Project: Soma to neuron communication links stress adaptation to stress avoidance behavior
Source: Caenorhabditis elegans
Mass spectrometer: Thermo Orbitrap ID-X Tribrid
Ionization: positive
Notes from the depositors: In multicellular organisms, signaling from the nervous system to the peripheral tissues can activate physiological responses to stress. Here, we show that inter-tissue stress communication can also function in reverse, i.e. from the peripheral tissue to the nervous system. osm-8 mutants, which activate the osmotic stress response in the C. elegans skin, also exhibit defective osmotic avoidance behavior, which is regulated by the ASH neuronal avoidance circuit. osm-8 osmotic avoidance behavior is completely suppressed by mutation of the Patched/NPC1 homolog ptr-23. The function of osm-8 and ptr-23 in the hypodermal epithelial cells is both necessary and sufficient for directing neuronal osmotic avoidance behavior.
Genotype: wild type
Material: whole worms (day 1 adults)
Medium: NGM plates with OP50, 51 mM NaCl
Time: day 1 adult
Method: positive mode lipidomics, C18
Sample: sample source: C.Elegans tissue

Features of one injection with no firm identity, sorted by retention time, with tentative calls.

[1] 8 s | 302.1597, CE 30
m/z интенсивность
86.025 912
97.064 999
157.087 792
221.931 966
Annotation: Best ion formula, uncertain: C14H24NO6+. A better scan would help confirm this. The spectrum may be mixed.

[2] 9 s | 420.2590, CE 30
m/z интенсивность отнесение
88.112 471 C5H14N+
97.065 999 C6H9O+
99.044 560 C5H7O2+
311.933 433
Annotation: Best ion formula, uncertain: C20H38NO8+. A better scan would help confirm this.

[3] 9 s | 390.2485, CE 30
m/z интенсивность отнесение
88.112 999 C5H14N+
97.065 401 C6H9O+
99.043 541 C5H7O2+
116.924 390
Annotation: Best ion formula, uncertain: C19H36NO7+. A better scan would help confirm this.

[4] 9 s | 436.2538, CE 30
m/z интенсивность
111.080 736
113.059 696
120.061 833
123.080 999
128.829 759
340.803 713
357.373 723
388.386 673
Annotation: Composition C20H38NO9+; not identified further. A better scan would help confirm this. Some main peaks are unassigned, so the spectrum may be mixed.

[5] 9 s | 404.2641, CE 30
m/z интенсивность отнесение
88.112 999 C5H14N+
99.044 341 C5H7O2+
108.010 335
119.056 283
131.085 272 C10H11+
Annotation: Best ion formula, uncertain: C20H38NO7+. A better scan would help confirm this.

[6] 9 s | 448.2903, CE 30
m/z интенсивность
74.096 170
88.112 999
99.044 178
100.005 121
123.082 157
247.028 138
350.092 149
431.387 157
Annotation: Low-mass fragments fit 99.044 C5H7O2+, 88.112 C5H14N+, 74.096 C4H12N+. Ranked ion formulas (unconfirmed): C22H42NO8+ (49% of fragment height). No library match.

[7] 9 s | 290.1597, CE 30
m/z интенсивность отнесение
66.997 160
101.059 293 C5H9O2+
127.076 349 C7H11O2+
159.878 180
167.108 293
169.085 999 C9H13O3+
185.116 242 C10H17O3+
227.128 339 C12H19O4+ (loss of CH5NO2)
273.132 273 C13H21O6+ (loss of NH3)
Annotation: Likely formula C13H20O6 ([M+NH4]+, ion C13H24NO6+).

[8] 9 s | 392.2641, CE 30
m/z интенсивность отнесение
68.060 312
88.112 842 C5H14N+
97.065 894 C6H9O+
99.044 502 C5H7O2+
101.060 450 C5H9O2+
111.081 360 C7H11O+
113.060 999 C6H9O2+
115.076 624 C6H11O2+
149.024 545 C8H5O3+
294.066 375
309.867 349
Annotation: Best ion formula, uncertain: C19H38NO7+. The spectrum may be mixed.

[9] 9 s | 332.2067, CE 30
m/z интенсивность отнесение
88.112 999 C5H14N+
110.113 578
123.118 517
169.086 991 C9H13O3+
Annotation: Best ion formula, uncertain: C16H30NO6+.

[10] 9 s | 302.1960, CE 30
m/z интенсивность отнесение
97.064 902 C6H9O+
99.044 999 C5H7O2+
182.151 632
Annotation: Best ion formula, uncertain: C15H28NO5+.

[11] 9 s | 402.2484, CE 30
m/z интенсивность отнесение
88.112 999 C5H14N+
113.059 375 C6H9O2+
123.080 412 C8H11O+
124.858 377
340.349 381
Annotation: Best ion formula, uncertain: C20H36NO7+. The spectrum may be mixed.

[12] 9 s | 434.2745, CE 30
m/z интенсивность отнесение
74.097 999 C4H12N+
88.112 883 C5H14N+
97.065 480 C6H9O+
325.362 485
Annotation: Best ion formula, uncertain: C21H40NO8+. A better scan would help confirm this. The spectrum may be mixed.

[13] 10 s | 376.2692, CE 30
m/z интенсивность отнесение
88.112 999 C5H14N+
97.064 594 C6H9O+
99.044 999 C5H7O2+
113.059 604 C6H9O2+
121.102 478
157.087 418
Annotation: Best ion formula, uncertain: C19H38NO6+. The spectrum may be mixed.

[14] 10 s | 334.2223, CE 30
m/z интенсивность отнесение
59.049 249 C3H7O+
97.065 963 C6H9O+
99.044 354 C5H7O2+
101.060 793 C5H9O2+
109.065 310 C7H9O+
111.080 387 C7H11O+
113.060 999 C6H9O2+
115.076 470 C6H11O2+
123.080 300 C8H11O+
131.070 334 C6H11O3+
169.086 331 C9H13O3+
232.755 226
310.919 254
Annotation: Likely formula C16H28O6 ([M+NH4]+, ion C16H32NO6+). The spectrum may be mixed.

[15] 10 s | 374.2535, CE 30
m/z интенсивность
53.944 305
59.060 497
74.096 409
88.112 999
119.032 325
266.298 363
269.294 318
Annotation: Best ion formula, uncertain: C19H36NO6+. A better scan would help confirm this. Some main peaks are unassigned, so the spectrum may be mixed. The spectrum may be mixed.

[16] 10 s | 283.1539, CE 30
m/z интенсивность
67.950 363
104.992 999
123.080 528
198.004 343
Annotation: Best ion formula, uncertain: C15H23O5+. Another ion of the same compound would help confirm this. Some main peaks are unassigned, so the spectrum may be mixed. The spectrum may be mixed.

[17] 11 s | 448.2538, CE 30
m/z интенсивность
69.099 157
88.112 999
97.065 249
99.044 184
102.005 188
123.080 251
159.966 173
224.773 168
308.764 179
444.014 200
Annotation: Low-mass fragments fit 123.080 C8H11O+, 99.044 C5H7O2+, 97.065 C6H9O+, 88.112 C5H14N+. Formula: undetermined. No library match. The spectrum may be mixed.

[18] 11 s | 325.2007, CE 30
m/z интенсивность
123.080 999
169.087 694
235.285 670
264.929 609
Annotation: Composition C18H29O5+; not identified further. A better scan would help confirm this.

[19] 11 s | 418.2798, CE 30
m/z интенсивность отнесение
88.112 999 C5H14N+
97.064 293 C6H9O+
238.087 274
360.876 278
Annotation: Best ion formula, uncertain: C21H40NO7+. The spectrum may be mixed.

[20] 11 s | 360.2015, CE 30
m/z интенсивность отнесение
88.112 999 C5H14N+
97.065 460 C6H9O+
99.043 434 C5H7O2+
135.137 379
143.065 335
152.093 328
Annotation: Best ion formula, uncertain: C17H30NO7+. A better scan would help confirm this. The spectrum may be mixed.

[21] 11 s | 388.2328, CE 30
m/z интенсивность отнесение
62.060 128 C2H8NO+
88.112 999 C5H14N+
100.112 126 C6H14N+
102.127 188 C6H16N+
214.969 128
Annotation: Best ion formula, uncertain: C19H34NO7+. The spectrum may be mixed.

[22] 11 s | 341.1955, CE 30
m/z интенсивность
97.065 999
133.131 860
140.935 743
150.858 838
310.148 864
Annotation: Best ion formula, uncertain: C18H29O6+. A better scan would help confirm this. Some main peaks are unassigned, so the spectrum may be mixed. The spectrum may be mixed.
